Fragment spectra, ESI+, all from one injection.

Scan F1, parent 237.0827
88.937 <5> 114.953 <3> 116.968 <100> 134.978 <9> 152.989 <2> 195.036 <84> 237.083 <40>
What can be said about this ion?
Probably not a sample metabolite as such: calcium adduct ion, CaC8H21O3S+. Retention time: 11.3 min.

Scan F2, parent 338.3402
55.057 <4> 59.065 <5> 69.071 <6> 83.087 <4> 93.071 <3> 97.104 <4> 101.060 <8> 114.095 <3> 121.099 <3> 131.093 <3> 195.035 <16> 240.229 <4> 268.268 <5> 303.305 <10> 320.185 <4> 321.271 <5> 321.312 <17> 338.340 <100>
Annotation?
Composition C22H44NO+; not identified further. This scan alone may not settle the call. Retention time: 11.3 min.

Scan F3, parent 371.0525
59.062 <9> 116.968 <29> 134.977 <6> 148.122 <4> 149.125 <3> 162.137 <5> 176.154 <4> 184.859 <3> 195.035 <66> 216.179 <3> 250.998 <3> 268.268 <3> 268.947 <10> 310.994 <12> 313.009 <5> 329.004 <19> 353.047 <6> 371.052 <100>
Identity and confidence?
Likely metal adduct ion. This scan alone may not settle the call. Retention time: 11.3 min.

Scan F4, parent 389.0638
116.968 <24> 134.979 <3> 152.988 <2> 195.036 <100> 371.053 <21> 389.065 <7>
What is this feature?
Possibly a dimer of the ion at 195.036. Mass differences fit H2O to 371.053. Formula: undetermined. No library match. Retention time: 11.3 min.

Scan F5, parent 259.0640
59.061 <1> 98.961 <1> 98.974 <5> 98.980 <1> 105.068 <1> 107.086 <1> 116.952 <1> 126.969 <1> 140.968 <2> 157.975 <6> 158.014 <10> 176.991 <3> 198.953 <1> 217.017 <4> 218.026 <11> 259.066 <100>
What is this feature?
Mass differences fit C3H6 to 217.017. Low-mass fragments fit 107.086 C8H11+, 59.061 C2H7N2+. Formula: undetermined. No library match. Retention time: 11.5 min.

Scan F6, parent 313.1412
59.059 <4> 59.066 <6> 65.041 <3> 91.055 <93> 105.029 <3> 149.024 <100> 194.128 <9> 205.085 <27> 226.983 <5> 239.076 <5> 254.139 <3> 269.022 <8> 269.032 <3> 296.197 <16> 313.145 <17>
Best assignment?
Tentatively Benzyl butyl phthalate, CCCCOC(=O)c1ccccc1C(=O)OCc1ccccc1 or a related isomer (C19H20O4, [M+H]+). This scan alone may not settle the call. Retention time: 11.5 min.
Assigned peaks: 313.145 = C19H21O4+ (precursor); 205.085 = C12H13O3+; 149.024 = C8H5O3+; 91.055 = C7H7+
Candidates for C19H20O4 [M+H]+, with the chance of each: 0.55 Benzyl butyl phthalate, CCCCOC(=O)c1ccccc1C(=O)OCc1ccccc1; 0.45 something else

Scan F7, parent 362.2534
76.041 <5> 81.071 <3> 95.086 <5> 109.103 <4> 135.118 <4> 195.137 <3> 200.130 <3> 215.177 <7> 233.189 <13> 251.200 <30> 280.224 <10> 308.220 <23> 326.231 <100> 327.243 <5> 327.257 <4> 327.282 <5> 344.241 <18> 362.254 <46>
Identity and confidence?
Best ion formula, uncertain: C18H36NO6+. The call may need more than this one scan. Retention time: 11.5 min.
Assigned peaks: 362.254 = C18H36NO6+ (precursor); 326.231 = C18H32NO4+; 251.200 = C16H27O2+; 233.189 = C16H25O+; 95.086 = C7H11+
Candidates for C18H35NO6 [M+H]+, with the chance of each: 0.10 O=C(O)CNC(=O)CCCCCCCC(O)C(O)CCCCCCO (in silico); 0.90 something else

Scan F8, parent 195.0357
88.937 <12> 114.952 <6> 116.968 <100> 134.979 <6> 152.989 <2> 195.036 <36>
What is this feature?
Likely inorganic or metal-containing ion. Retention time: 11.7 min.

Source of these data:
Sample origin: Homo sapiens
Study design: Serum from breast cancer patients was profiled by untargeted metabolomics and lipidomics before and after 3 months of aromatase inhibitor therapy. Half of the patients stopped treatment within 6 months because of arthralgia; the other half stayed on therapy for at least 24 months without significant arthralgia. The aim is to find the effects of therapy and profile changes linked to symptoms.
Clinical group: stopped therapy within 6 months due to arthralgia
Material: serum
Method: positive mode
Time: baseline
Treatment: before aromatase inhibitor therapy
Study: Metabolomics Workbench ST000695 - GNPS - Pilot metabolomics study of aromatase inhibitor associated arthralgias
